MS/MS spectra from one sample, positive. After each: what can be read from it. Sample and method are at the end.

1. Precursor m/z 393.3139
69.0680(6)
83.0852(5) [C6H11+]
109.0996(5)
131.0822(5)
183.1169(6) [C14H15+]
195.1172(4) [C15H15+]
197.1315(6) [C15H17+]
211.1463(5)
214.1326(10)
215.1413(8) [C15H19O+]
224.1553(7)
227.1438(6) [C16H19O+]
253.1571(20) [C18H21O+]
254.1608(5)
267.1727(5) [C19H23O+]
268.1802(100)
269.1831(27)
393.3134(53) [C28H41O+ precursor]
Interpretation: Ion formula probably C28H41O+. This scan alone may not settle the call. Retention time: 8.6 min.
Possible structures for C28H40O [M+H]+ (probability): 33% Ergosta-4,6,8(14),22-tetraen-3-one, CC(C)C(C)C=CC(C)C1CCC2=C3C=CC4=CC(=O)CCC4(C)C3CCC21C; 67% none of these

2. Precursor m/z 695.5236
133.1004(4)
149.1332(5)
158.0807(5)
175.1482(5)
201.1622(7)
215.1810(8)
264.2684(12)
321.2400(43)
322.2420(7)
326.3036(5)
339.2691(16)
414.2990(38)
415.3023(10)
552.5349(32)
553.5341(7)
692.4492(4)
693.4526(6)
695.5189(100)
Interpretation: Fragments with one fitting formula: 149.1332 C11H17+. Retention time: 8.6 min.

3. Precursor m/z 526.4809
104.9893(10)
142.9405(6)
149.0939(6)
165.0905(31) [C10H13O2+]
190.9027(6)
205.1209(7) [C13H17O2+]
224.2360(37) [C15H30N+]
225.2377(8)
236.2359(100) [C16H30N+]
237.2380(27)
254.2454(16)
386.3798(13)
427.3616(7)
469.3251(23)
523.4479(6)
523.5983(28)
524.4546(9)
524.5912(8)
Interpretation: Ion formula probably C32H64NO4+. This scan alone may not settle the call. Retention time: 8.7 min.

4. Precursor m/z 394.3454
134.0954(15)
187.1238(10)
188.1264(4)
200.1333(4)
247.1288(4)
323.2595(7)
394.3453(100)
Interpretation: Composition C28H44N+; not identified further. This scan alone may not settle the call. Retention time: 8.7 min.

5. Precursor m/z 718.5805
165.0917(6) [C10H13O2+]
266.2831(20) [C18H36N+]
272.2570(8) [C16H34NO2+]
284.2946(20) [C18H38NO+]
285.2986(6)
323.2700(5)
341.2815(8) [C24H37O+]
416.3155(21)
417.3152(11)
520.5087(6) [C34H66NO2+]
538.5186(100) [C34H68NO3+]
539.5216(41)
540.5257(7)
556.5283(30) [C34H70NO4+]
557.5319(12)
603.4375(5)
715.5135(6)
716.4704(6)
Interpretation: A weak lead: HexCer 34:0;O3, C40H79NO9, [M+H]+. This scan alone may not settle the call. Retention time: 8.7 min.

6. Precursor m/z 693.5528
175.1297(4)
283.2438(4)
326.3068(8) [C20H40NO2+]
357.2772(4)
414.2952(4) [C19H45NO6P+]
421.2260(3)
534.5294(5)
552.5322(100) [C35H70NO3+]
553.5381(46)
554.5455(4)
643.1549(3)
690.1935(4)
690.5198(5)
691.3581(4)
691.3913(5)
691.4849(7)
691.5429(7)
Interpretation: Probably PE-Cer 35:0;O3, C37H77N2O7P, as [M+H]+. Retention time: 8.7 min.

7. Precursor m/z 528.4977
83.0864(4)
95.0861(5) [C7H11+]
109.1006(5) [C8H13+]
212.2363(3)
226.2525(11) [C15H32N+]
238.2529(60) [C16H32N+]
239.2559(9)
252.2689(5) [C17H34N+]
254.2504(4)
256.2630(67) [C16H34NO+]
257.2670(15)
270.2778(4) [C17H36NO+]
272.2586(14) [C16H34NO2+]
492.4772(12) [C32H62NO2+]
493.4834(6)
510.4870(100) [C32H64NO3+]
511.4900(36)
512.4922(6)
Interpretation: A weak lead: Cer 32:0;O3, C32H65NO4, [M+H]+. Retention time: 8.8 min.

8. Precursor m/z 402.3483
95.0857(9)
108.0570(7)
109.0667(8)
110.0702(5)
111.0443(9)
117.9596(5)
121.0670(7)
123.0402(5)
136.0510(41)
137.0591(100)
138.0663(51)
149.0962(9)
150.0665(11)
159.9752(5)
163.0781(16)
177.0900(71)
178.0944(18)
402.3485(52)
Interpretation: Candidate ion formulas, none certain: C25H44N3O+, score 0.58. If right, neutral C25H43N3O, [M+H]+. Under C25H44N3O+: main product ions: 150.0665 C7H8N3O+, 149.0962 C10H13O+, 138.0663 C6H8N3O+, 136.0510 C6H6N3O+, 110.0702 C5H8N3+, 95.0857 C7H11+. Retention time: 8.8 min.

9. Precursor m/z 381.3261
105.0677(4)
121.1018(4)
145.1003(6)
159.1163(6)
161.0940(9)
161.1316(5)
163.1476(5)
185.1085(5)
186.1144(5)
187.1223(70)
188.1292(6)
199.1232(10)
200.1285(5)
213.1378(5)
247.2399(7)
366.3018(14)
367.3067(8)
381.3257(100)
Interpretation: Candidate ion formulas, none certain: C26H41N2+, score 0.37. Fragments with one fitting formula: 121.1018 C9H13+. Retention time: 8.8 min.

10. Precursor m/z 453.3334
187.0361(100) [C9H8NaO3+]
188.0395(11)
453.3318(10) [C28H46NaO3+ precursor]
Interpretation: Ion formula probably C28H46NaO3+. Retention time: 8.9 min.
Possible structures for C28H46O3 [M+Na]+ (probability): 11% Cc1c(O)cc2c(c1C=O)OC(C)(CCCC(C)CCCC(C)CCCC(C)C)CC2; 10% Cc1cc(O)c(C=O)c2c1OC(C)(CCCC(C)CCCC(C)CCCC(C)C)CC2; 6% CC(=O)c1c(O)ccc2c1OC(C)(CCCC(C)CCCC(C)CCCC(C)C)CC2; 4% CC(=O)c1cc2c(cc1O)OC(C)(CCCC(C)CCCC(C)CCCC(C)C)CC2; 69% none of these

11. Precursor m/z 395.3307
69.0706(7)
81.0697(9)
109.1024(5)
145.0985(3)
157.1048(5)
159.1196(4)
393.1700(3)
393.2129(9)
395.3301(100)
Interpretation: Ion formula probably C28H43O+. This spectrum alone may not be enough to confirm it. Retention time: 8.9 min.

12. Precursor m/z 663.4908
128.0315(2) [C3H7NNaO3+]
334.2363(2)
421.2673(14) [C21H38N2NaO5+]
422.2693(2)
435.2831(2) [C22H40N2NaO5+]
495.2662(2)
558.4501(2)
576.4570(9) [C33H63NNaO5+]
577.4598(5)
645.4806(3) [C36H66N2NaO6+]
660.4224(2)
660.5261(3)
660.6833(3)
660.9229(2)
661.3562(12)
661.4308(2)
661.5406(4)
663.4899(100) [C36H68N2NaO7+ precursor]
Interpretation: Ion formula probably C36H68N2NaO7+. Retention time: 9.0 min.
Possible structures for C36H68N2O7 [M+Na]+ (probability): 40% CC(C)CCCCCCCCCCCC(=O)OC(CCCCCCCCCCC(C)C)CC(=O)NCC(=O)NC(CO)C(=O)O; 60% none of these

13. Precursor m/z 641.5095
106.0499(24) [C3H8NO3+]
145.0604(47) [C5H9N2O3+]
163.0717(10) [C5H11N2O4+]
237.2212(100) [C16H29O+]
238.2236(17)
266.2472(49) [C17H32NO+]
267.2477(8)
294.2421(57) [C18H32NO2+]
295.2458(14)
308.2568(7) [C19H34NO2+]
312.2520(26) [C18H34NO3+]
330.2648(6) [C18H36NO4+]
371.3277(6) [C21H43N2O3+]
381.2739(32) [C21H37N2O4+]
382.2775(7)
399.2808(19)
400.2890(7)
559.4161(19)
Interpretation: Ion C36H69N2O7+, likely [M+H]+ of C36H68N2O7; structure open. Likely class: Carboxylic acids and derivatives. Retention time: 9.0 min.
Possible structures for C36H68N2O7 [M+H]+ (probability): 21% Topostin D (D640), CCCCCCCCCCCCCC(CC(=O)NCC(=O)NC(CO)C(=O)O)OC(=O)CCCCCCCCCCCC(C)C; 20% CC(C)CCCCCCCCCCCC(=O)OC(CCCCCCCCCCC(C)C)CC(=O)NCC(=O)NC(CO)C(=O)O; 13% NAGlySer 15:0/16:0, CCCCCCCCCCCCCCC(=O)OC(CCCCCCCC)CCCCCCC(=O)NCC(=O)NC(CO)C(=O)O; 46% none of these

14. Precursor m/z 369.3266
174.1150(2)
186.1142(7)
187.1226(77) [C12H15N2+]
188.1257(9)
199.1216(6) [C13H15N2+]
200.1294(4)
213.1383(5) [C14H17N2+]
354.3035(7)
355.3059(3)
369.3267(100) [C25H41N2+ precursor]
Interpretation: Ion formula probably C25H41N2+. Retention time: 9.0 min.

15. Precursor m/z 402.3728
95.0856(8) [C7H11+]
107.0852(5) [C8H11+]
109.1012(6) [C8H13+]
119.0867(5) [C9H11+]
121.1006(8) [C9H13+]
123.1163(5) [C9H15+]
133.1006(4) [C10H13+]
135.1168(12) [C10H15+]
147.1168(13) [C11H15+]
149.1320(9) [C11H17+]
161.1315(14) [C12H17+]
163.1471(4) [C12H19+]
175.1495(5) [C13H19+]
215.1793(5) [C16H23+]
261.2565(4) [C19H33+]
369.3511(15)
370.3531(5)
402.3729(100) [C27H48NO+ precursor]
Interpretation: Ion C27H48NO+, likely [M+H]+ of C27H47NO; structure open. Likely class: Steroids and steroid derivatives. Retention time: 9.0 min.
Possible structures for C27H47NO [M+H]+ (probability): 28% CC(C)CCCC(C)C1CCC2C3CC=C4CC(NO)CCC4(C)C3CCC12C; 6% CNC(C)CCCC(C)C1CCC2C3CC=C4CC(O)CCC4(C)C3CCC12C; 5% CC(C)CCCC(C)C1CCC2C3CC=C4CC(ON)CCC4(C)C3CCC12C; 4% CC(C)CCCC(C)C1CCC2C3CC(=NO)C4CCCCC4(C)C3CCC12C; 57% none of these

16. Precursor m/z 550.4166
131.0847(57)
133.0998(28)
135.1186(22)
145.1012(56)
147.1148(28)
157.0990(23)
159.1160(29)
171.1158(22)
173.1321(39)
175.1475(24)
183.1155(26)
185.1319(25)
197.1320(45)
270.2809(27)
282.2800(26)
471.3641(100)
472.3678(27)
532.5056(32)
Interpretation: Fragments with one fitting formula: 145.1012 C11H13+. Retention time: 9.0 min.

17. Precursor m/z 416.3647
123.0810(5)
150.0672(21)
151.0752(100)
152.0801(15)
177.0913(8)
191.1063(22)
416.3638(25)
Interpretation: Candidate ion formulas, none certain: C24H51NO2P+, score 0.43; C26H46N3O+, score 0.19. Retention time: 9.1 min.

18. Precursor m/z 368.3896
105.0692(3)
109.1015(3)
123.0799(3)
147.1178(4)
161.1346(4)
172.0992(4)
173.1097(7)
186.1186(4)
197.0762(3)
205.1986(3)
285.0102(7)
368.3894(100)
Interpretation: Ion formula probably C24H50NO+. This scan alone may not settle the call. Retention time: 9.2 min.

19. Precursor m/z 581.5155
95.0858(21) [C7H11+]
111.1177(16) [C8H15+]
121.0996(16)
123.1180(31) [C9H15+]
135.1171(19) [C10H15+]
141.1285(47) [C9H17O+]
181.1580(16) [C12H21O+]
195.1756(16) [C13H23O+]
245.2256(28) [C18H29+]
247.2420(36) [C18H31+]
253.2523(27) [C17H33O+]
263.2369(26) [C18H31O+]
265.2524(80) [C18H33O+]
281.2475(67) [C18H33O2+]
283.2627(28) [C18H35O2+]
299.2589(100) [C18H35O3+]
300.2616(17)
558.0186(48)
Interpretation: Ion formula probably C36H69O5+. Another ion of the same compound would help confirm this. Retention time: 9.3 min.

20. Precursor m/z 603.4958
179.0016(4)
194.9980(3)
321.2407(68)
322.2426(14)
323.2553(29) [C18H36NaO3+]
324.2626(5)
600.4370(3)
601.4831(6)
601.5241(6)
603.4959(100) [C36H68NaO5+ precursor]
Interpretation: Ion formula probably C36H68NaO5+. Retention time: 9.3 min.
Possible structures for C36H68O5 [M+Na]+ (probability): 18% [(Z,12R)-12-hydroxyoctadec-9-enoyl] 12-hydroxyoctadecanoate, CCCCCCC(O)CC=CCCCCCCCC(=O)OC(=O)CCCCCCCCCCC(O)CCCCCC; 9% 12-(12-hydroxyoctadecanoyloxy)octadec-9-enoic acid, CCCCCCC(O)CCCCCCCCCCC(=O)OC(CC=CCCCCCCCC(=O)O)CCCCCC; 73% none of these

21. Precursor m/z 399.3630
95.0862(10) [C7H11+]
97.0649(69) [C6H9O+]
105.0712(10) [C8H9+]
109.0648(100) [C7H9O+]
110.0683(12)
123.0809(16) [C8H11O+]
133.1018(8) [C10H13+]
135.1158(6) [C10H15+]
145.1016(8) [C11H13+]
149.1333(6) [C11H17+]
159.1163(10) [C12H15+]
163.1104(6) [C11H15O+]
163.1472(6) [C12H19+]
173.1302(6)
227.1803(6) [C17H23+]
241.1941(6) [C18H25+]
381.3513(15) [C28H45+]
399.3619(68) [C28H47O+ precursor]
Interpretation: [M+H]+ of C28H46O; best candidate, uncertain: campest-4-en-3-one, CC(C)C(C)CCC(C)C1CCC2C3CCC4=CC(=O)CCC4(C)C3CCC12C. Likely class: Steroids and steroid derivatives. Retention time: 9.3 min.
Possible structures for C28H46O [M+H]+ (probability): 68% campest-4-en-3-one, CC(C)C(C)CCC(C)C1CCC2C3CCC4=CC(=O)CCC4(C)C3CCC12C; 3% CCC(C)CCCC(C)C1CCC2C3CCC4=CC(=O)CCC4(C)C3CCC12C; 29% none of these

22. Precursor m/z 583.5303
95.0859(20) [C7H11+]
111.1166(12) [C8H15+]
121.1009(19) [C9H13+]
135.1169(19) [C10H15+]
141.1283(13) [C9H17O+]
149.1329(21) [C11H17+]
163.1490(14) [C12H19+]
167.1427(18) [C11H19O+]
247.2421(43) [C18H31+]
252.2688(14)
265.2521(100) [C18H33O+]
282.2790(13)
283.2630(34) [C18H35O2+]
299.2592(14) [C18H35O3+]
475.9929(17)
524.5037(33)
558.0148(93)
564.5381(13)
Interpretation: Ion C36H71O5+, likely [M+H]+ of C36H70O5; structure open. Likely class: Fatty Acyls. This scan alone may not settle the call. Retention time: 9.3 min.
Possible structures for C36H70O5 [M+H]+ (probability): 11% 12-(12-hydroxyoctadecanoyloxy)octadecanoic acid, CCCCCCC(O)CCCCCCCCCCC(=O)OC(CCCCCC)CCCCCCCCCCC(=O)O; 5% 12-(7-hydroxyoctadecanoyloxy)octadecanoic acid, CCCCCCCCCCCC(O)CCCCCC(=O)OC(CCCCCC)CCCCCCCCCCC(=O)O; 84% none of these

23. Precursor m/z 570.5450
95.0866(7) [C7H11+]
238.2531(9) [C16H32N+]
254.2858(7) [C17H36N+]
256.2640(9) [C16H34NO+]
266.2852(47) [C18H36N+]
267.2891(9)
268.2648(17) [C17H34NO+]
284.2961(74) [C18H38NO+]
285.2992(13)
302.3055(11) [C18H40NO2+]
326.3031(8) [C20H40NO2+]
510.4890(14) [C32H64NO3+]
534.5252(33) [C35H68NO2+]
535.5278(16)
552.5356(100) [C35H70NO3+]
553.5402(42)
554.5421(7)
570.5427(10) [C35H72NO4+ precursor]
Interpretation: A weak lead: Cer 35:0;O3, C35H71NO4, [M+H]+. Retention time: 9.3 min.

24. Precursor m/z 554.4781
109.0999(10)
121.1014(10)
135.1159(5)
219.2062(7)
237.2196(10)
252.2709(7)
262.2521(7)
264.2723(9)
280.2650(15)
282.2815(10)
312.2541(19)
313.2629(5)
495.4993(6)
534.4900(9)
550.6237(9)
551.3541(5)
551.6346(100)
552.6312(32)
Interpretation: Ion formula probably C33H64NO5+. Some main peaks are unassigned, so the spectrum may be mixed. Retention time: 9.3 min.

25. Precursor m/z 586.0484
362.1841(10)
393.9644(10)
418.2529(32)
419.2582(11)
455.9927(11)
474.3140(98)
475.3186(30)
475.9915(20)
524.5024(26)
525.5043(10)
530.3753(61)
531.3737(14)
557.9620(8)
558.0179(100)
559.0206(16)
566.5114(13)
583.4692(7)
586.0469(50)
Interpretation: Precursor loses C2H4 to 558.0179. Retention time: 9.4 min.
